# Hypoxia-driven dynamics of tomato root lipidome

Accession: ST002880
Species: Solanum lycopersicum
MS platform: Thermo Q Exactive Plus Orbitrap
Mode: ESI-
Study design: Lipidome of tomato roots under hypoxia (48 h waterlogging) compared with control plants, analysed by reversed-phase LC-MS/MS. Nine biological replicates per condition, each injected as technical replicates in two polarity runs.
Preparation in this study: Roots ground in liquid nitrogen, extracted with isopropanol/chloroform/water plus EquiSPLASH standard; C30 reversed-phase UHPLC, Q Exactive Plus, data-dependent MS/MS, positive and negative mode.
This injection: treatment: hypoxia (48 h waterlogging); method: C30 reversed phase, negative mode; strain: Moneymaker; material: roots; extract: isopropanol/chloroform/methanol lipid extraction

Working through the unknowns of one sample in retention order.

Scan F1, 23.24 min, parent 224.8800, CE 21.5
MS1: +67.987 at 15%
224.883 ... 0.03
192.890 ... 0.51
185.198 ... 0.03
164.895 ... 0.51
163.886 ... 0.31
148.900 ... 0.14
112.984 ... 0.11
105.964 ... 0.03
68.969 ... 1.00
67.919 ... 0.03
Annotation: Likely inorganic or metal-containing ion. This scan alone may not settle the call. (p = 0.78)

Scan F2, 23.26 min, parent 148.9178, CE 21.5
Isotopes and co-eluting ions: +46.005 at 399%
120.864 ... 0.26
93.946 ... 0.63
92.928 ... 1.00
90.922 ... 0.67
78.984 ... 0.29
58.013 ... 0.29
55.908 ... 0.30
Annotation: Likely inorganic or metal-containing ion. (p = 0.80)

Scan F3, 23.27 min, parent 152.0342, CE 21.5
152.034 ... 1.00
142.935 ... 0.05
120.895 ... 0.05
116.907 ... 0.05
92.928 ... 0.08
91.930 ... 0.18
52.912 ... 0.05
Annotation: Likely inorganic or metal-containing ion. (p = 0.80)

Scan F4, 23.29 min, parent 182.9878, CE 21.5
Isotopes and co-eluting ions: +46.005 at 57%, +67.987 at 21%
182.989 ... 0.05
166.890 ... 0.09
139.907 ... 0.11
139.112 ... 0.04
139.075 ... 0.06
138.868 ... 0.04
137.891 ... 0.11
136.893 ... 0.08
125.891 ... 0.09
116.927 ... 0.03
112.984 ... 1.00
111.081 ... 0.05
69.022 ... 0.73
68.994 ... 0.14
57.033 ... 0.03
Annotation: Likely inorganic or metal-containing ion. This scan alone may not settle the call. (p = 0.78)

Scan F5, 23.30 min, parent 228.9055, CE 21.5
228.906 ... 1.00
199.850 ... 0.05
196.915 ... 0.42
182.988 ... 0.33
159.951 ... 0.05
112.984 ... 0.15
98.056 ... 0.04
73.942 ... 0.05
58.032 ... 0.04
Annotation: Likely inorganic or metal-containing ion. (p = 0.80) The spectrum may be mixed.

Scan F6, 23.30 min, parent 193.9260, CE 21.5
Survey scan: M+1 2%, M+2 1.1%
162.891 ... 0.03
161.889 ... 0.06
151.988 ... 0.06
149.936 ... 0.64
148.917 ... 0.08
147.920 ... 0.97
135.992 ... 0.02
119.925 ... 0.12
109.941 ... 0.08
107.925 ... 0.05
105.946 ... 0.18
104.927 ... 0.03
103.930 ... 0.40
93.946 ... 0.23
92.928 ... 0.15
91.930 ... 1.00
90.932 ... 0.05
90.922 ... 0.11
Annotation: Likely inorganic or metal-containing ion. (p = 0.80)

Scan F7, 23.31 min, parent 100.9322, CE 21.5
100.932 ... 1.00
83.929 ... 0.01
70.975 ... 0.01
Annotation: Likely inorganic or metal-containing ion. This scan alone may not settle the call. (p = 0.77)

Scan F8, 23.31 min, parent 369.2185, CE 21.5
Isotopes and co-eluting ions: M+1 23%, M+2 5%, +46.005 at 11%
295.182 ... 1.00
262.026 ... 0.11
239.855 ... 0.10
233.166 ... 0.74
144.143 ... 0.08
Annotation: Tentative composition C22H29N2O3-. (p = 0.68).
Fragment ions: 295.182 C19H23N2O- loss of C3H6O2; 233.166 C14H21N2O-

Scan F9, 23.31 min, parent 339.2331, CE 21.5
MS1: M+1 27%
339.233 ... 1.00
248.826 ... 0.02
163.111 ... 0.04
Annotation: Likely 2,2`-Methylenebis(6-tert-butyl-p-cresol), Cc1cc(Cc2cc(C)cc(C(C)(C)C)c2O)c(O)c(C(C)(C)C)c1 (C23H32O2, [M-H]-).

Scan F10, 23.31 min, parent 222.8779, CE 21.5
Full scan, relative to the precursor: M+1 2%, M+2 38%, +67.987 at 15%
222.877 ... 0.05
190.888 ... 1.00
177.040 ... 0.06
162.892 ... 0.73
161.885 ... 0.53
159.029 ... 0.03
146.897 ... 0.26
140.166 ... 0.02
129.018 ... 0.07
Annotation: Likely inorganic or metal-containing ion. (p = 0.80)

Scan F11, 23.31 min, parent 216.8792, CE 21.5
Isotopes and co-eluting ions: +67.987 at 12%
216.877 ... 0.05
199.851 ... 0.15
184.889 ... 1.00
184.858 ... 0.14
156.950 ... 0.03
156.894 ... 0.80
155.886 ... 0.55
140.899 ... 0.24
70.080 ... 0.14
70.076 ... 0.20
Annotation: Likely inorganic or metal-containing ion. (p = 0.80)

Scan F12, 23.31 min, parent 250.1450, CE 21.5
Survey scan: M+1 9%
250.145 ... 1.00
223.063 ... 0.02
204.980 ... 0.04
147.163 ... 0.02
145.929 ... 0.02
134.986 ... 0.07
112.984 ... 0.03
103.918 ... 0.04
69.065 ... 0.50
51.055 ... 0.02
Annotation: Likely inorganic or metal-containing ion. This scan alone may not settle the call. (p = 0.78)

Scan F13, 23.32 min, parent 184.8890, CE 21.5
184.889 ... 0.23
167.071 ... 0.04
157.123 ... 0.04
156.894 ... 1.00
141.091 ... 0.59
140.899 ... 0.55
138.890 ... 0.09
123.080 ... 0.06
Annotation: Mass differences fit CO to 156.894, CO2 to 140.899. The spectrum may be mixed.

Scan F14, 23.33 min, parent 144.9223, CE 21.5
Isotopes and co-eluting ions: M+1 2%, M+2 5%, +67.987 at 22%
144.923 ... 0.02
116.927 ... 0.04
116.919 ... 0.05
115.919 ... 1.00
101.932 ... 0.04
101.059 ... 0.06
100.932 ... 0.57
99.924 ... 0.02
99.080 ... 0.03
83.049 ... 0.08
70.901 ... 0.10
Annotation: Likely inorganic or metal-containing ion. (p = 0.80)

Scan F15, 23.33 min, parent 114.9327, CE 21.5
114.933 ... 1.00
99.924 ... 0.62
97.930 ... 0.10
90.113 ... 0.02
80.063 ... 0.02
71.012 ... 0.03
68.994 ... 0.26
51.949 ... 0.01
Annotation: Likely inorganic or metal-containing ion. This scan alone may not settle the call. (p = 0.78)

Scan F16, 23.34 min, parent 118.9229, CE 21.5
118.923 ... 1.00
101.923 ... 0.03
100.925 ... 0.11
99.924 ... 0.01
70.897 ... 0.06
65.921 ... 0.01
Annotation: Likely inorganic or metal-containing ion. (p = 0.65) The spectrum may be mixed.
